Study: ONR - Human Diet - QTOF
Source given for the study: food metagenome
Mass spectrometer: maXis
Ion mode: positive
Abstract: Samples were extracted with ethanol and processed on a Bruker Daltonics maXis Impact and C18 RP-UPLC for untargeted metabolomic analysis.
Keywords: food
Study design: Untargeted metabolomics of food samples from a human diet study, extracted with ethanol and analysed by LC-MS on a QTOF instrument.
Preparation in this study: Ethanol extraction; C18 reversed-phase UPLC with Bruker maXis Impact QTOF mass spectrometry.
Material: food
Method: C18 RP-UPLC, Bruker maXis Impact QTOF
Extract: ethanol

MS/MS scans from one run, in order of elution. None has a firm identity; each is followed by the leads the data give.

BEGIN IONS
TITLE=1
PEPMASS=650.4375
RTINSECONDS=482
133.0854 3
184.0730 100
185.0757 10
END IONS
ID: Tentatively the lipid PC 25:1;O (C33H64NO9P, [M+H]+). A better scan would help confirm this. Confidence 0.64.

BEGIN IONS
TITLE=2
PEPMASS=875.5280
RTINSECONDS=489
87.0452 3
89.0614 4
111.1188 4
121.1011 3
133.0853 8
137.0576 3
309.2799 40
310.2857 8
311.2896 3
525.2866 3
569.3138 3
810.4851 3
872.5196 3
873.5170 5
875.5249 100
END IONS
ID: Small ions: 133.0853 C6H13O3+, 121.1011 C9H13+. Possible markers: 133.0853 (polyethylene glycol unit).

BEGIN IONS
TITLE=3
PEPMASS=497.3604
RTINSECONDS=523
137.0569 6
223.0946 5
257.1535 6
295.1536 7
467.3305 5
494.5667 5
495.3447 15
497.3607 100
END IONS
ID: Tentative composition C30H50NaO4+.

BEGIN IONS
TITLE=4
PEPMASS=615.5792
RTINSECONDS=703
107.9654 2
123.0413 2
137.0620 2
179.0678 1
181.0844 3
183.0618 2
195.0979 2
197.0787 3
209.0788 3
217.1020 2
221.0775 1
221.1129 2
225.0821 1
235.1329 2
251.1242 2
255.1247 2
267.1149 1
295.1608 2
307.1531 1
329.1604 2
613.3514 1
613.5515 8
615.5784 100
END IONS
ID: The ion is C38H76N2NaO2+. This ion alone may not settle the call.

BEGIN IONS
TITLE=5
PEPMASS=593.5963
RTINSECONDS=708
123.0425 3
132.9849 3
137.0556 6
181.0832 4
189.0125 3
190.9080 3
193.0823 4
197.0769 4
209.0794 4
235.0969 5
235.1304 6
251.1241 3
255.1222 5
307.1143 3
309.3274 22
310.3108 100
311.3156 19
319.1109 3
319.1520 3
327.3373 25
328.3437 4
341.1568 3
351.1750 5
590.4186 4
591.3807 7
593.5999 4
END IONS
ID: Tentative composition C38H77N2O2+. This spectrum alone may not be enough to confirm it. Confidence 0.71.
Ranked candidates for C38H76N2O2 [M+H]+: CCCCCCCCCCCCCCCCCC(=O)NCCNC(=O)CCCCCCCCCCCCCCCCC (41%); other (59%)

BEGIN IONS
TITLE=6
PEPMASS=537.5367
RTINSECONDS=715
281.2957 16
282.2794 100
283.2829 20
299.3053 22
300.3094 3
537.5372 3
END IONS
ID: [M+H]+ of C34H68N2O2; a weak lead is N-[2-(hexadecanoylamino)ethyl]hexadecanamide, CCCCCCCCCCCCCCCC(=O)NCCNC(=O)CCCCCCCCCCCCCCC or something close to it. Class: Fatty Acyls. Confidence 0.68.
Ranked candidates for C34H68N2O2 [M+H]+: N-[2-(hexadecanoylamino)ethyl]hexadecanamide, CCCCCCCCCCCCCCCC(=O)NCCNC(=O)CCCCCCCCCCCCCCC (68%); other (32%)

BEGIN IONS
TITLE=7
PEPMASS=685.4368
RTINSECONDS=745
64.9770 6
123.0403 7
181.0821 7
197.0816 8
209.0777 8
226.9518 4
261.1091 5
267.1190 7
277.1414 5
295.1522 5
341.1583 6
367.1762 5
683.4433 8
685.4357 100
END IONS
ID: Reads as siloxane background ion. A better scan would help confirm this. Confidence 0.93.

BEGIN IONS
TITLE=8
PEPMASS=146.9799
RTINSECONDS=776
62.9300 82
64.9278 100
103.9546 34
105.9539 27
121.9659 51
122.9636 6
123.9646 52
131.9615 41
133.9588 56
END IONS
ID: Reads as inorganic or metal-containing ion. Confidence 0.80.

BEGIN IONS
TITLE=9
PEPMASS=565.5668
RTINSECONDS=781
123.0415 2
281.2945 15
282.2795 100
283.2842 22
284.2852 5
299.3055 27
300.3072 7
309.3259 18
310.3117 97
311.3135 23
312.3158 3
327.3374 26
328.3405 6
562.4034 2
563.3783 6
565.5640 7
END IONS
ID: Tentative composition C36H73N2O2+. This spectrum alone may not be enough to confirm it. Confidence 0.83.
Ranked candidates for C36H72N2O2 [M+H]+: N-[2-(hexadecanoylamino)ethyl]octadecanamide, CCCCCCCCCCCCCCCCCC(=O)NCCNC(=O)CCCCCCCCCCCCCCC (11%); CCCCCCCCCCCCCCCC(=O)NCCN(CC)C(=O)CCCCCCCCCCCCCCC (in silico) (5%); other (84%)

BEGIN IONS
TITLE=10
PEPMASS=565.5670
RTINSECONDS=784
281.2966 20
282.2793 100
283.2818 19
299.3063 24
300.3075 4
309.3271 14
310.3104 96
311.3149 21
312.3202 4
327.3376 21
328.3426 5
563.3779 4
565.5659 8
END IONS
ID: [M+H]+ of C36H72N2O2; a weak lead is N-[2-(hexadecanoylamino)ethyl]octadecanamide, CCCCCCCCCCCCCCCCCC(=O)NCCNC(=O)CCCCCCCCCCCCCCC or something close to it. Class: Fatty Acyls. Confidence 0.52.
Ranked candidates for C36H72N2O2 [M+H]+: N-[2-(hexadecanoylamino)ethyl]octadecanamide, CCCCCCCCCCCCCCCCCC(=O)NCCNC(=O)CCCCCCCCCCCCCCC (43%); other (57%)

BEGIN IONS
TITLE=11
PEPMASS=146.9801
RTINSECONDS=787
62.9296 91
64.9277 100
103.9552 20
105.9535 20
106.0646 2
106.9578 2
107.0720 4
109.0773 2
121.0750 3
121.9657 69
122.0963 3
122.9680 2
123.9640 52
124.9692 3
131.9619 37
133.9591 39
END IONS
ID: Reads as inorganic or metal-containing ion. Confidence 0.80.

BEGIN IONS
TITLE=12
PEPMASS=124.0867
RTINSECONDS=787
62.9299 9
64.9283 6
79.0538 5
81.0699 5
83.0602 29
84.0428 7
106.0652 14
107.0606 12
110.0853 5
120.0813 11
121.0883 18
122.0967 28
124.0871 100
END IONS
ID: Precursor loses NH3 to 107.0606. The ion is C6H10N3+.

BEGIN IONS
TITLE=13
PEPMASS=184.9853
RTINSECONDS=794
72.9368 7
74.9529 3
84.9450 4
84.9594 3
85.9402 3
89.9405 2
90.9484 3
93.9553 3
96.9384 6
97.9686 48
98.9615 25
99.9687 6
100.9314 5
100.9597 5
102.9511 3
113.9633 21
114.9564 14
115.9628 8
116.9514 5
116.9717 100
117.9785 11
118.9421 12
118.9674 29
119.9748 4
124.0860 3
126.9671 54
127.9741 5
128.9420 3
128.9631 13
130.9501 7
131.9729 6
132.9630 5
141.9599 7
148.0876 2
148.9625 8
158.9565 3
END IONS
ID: Reads as inorganic or metal-containing ion. Confidence 0.80.

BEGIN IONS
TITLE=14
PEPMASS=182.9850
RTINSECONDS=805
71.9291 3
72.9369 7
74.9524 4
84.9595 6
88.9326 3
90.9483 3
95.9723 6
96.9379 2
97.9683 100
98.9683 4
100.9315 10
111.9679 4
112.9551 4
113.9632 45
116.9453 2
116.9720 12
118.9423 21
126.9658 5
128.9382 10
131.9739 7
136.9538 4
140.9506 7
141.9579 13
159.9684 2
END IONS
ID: Reads as inorganic or metal-containing ion. Confidence 0.80.
